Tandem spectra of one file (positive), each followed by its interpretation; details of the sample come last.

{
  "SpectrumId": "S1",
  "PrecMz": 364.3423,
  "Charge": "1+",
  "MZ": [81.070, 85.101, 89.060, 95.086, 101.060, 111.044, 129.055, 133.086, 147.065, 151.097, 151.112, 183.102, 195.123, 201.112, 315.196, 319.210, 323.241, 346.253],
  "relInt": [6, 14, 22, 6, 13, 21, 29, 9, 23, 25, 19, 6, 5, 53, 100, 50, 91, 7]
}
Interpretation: Tentative composition C20H46NO4+. RT 11.0 min.

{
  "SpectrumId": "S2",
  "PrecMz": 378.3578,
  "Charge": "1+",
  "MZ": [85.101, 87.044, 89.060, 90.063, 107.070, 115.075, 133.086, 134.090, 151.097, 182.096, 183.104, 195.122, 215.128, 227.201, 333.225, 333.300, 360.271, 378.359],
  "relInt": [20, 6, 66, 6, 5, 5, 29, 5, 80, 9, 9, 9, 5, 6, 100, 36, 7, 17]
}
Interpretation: Tentative composition C21H48NO4+. (p = 0.79). RT 11.0 min.
Assigned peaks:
85.101 C6H13+
87.044 C4H7O2+
107.070 C4H11O3+
115.075 C6H11O2+
151.097 C6H15O4+
333.300 C19H41O4+ (C2H7N lost)
378.359 precursor

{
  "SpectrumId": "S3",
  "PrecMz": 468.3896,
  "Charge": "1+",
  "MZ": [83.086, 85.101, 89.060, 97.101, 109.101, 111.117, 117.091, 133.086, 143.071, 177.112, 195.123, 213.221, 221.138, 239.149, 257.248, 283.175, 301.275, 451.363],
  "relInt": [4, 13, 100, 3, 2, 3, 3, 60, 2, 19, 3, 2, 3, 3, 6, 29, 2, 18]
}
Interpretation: Ion C24H54NO7+, likely [M+NH4]+ of C24H50O7; structure open. Likely class: Organooxygen compounds. (p = 0.82). RT 11.0 min.
Assigned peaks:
85.101 C6H13+
257.248 C16H33O2+
283.175 C12H27O7+
451.363 C24H51O7+ (NH3 lost)
Structure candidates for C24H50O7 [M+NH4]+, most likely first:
Hexaethylene glycol monododecyl ether, CCCCCCCCCCCCOCCOCCOCCOCCOCCOCCO, p=0.38
CCCCCCCCCCC(C)OCCOCCOCCOCCOCCOCCO (in silico), p=0.05
other, p=0.57

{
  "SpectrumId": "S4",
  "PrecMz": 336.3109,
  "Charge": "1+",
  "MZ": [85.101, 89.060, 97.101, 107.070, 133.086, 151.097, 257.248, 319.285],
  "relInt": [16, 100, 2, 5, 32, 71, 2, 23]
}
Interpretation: [M+NH4]+ of C18H38O4; probably Triethylene Glycol Monododecyl Ether, CCCCCCCCCCCCOCCOCCOCCO or a near isomer. Likely class: Organooxygen compounds. (p = 0.72). RT 11.0 min.
Assigned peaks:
85.101 C6H13+
107.070 C4H11O3+
151.097 C6H15O4+
319.285 C18H39O4+ (NH3 lost)
Structure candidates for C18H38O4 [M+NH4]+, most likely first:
Triethylene Glycol Monododecyl Ether, CCCCCCCCCCCCOCCOCCOCCO, p=0.72
2-[2-[2-(10-methylundecoxy)ethoxy]ethoxy]ethanol, CC(C)CCCCCCCCCOCCOCCOCCO, p=0.06
2-[2-[2-(3-methylundecoxy)ethoxy]ethoxy]ethanol, CCCCCCCCC(C)CCOCCOCCOCCO, p=0.05
2-[2-[2-(9-methylundecoxy)ethoxy]ethoxy]ethanol, CCC(C)CCCCCCCCOCCOCCOCCO, p=0.04
2-[2-[2-(5-methylundecoxy)ethoxy]ethoxy]ethanol, CCCCCCC(C)CCCCOCCOCCOCCO, p=0.03
other, p=0.10

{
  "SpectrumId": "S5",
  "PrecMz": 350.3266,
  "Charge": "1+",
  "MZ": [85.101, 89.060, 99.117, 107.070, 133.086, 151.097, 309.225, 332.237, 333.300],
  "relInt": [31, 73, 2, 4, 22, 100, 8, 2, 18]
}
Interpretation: [M+NH4]+ of C19H40O4; a weak lead is 2-[2-(2-tridecoxyethoxy)ethoxy]ethanol, CCCCCCCCCCCCCOCCOCCOCCO or something close to it. Likely class: Organooxygen compounds. (p = 0.57). RT 11.0 min.
Assigned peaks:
85.101 C6H13+
107.070 C4H11O3+
151.097 C6H15O4+
333.300 C19H41O4+ (NH3 lost)
Structure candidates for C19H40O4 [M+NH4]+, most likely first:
2-[2-(2-tridecoxyethoxy)ethoxy]ethanol, CCCCCCCCCCCCCOCCOCCOCCO, p=0.57
other, p=0.43

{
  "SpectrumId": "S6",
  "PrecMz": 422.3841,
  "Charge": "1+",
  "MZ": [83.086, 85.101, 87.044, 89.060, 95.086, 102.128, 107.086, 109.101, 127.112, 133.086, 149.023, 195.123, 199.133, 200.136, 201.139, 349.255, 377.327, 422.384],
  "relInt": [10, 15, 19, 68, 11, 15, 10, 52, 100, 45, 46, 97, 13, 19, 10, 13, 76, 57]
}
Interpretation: Tentative composition C23H52NO5+. (p = 0.56). RT 11.1 min.
Assigned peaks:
83.086 C6H11+
85.101 C6H13+
87.044 C4H7O2+
95.086 C7H11+
107.086 C8H11+
109.101 C8H13+
127.112 C8H15O+
195.123 C8H19O5+
199.133 C11H19O3+
377.327 C21H45O5+ (C2H7N lost)
422.384 precursor
Structure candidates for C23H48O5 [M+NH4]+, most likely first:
2-[2-[2-(2-pentadecoxyethoxy)ethoxy]ethoxy]ethanol, CCCCCCCCCCCCCCCOCCOCCOCCOCCO, p=0.27
other, p=0.73

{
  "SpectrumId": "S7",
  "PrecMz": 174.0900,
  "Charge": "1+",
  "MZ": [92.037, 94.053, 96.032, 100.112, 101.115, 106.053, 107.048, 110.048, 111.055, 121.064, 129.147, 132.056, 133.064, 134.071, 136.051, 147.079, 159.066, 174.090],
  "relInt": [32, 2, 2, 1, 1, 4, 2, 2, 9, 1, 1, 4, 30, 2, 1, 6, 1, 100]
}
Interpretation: Losses from the precursor: HCN to 147.079. Fragments with one fitting formula: 134.071 C7H8N3+, 132.056 C7H6N3+. RT 11.1 min.

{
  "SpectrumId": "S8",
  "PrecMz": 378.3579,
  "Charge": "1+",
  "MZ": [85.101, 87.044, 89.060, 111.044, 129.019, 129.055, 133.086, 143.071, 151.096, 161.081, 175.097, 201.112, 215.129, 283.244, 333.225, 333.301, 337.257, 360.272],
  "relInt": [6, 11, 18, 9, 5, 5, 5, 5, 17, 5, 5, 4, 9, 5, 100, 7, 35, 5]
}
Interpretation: Tentative composition C21H48NO4+. RT 11.1 min.

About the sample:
Source given for the study: environmental samples
MS platform: Q Exactive
Study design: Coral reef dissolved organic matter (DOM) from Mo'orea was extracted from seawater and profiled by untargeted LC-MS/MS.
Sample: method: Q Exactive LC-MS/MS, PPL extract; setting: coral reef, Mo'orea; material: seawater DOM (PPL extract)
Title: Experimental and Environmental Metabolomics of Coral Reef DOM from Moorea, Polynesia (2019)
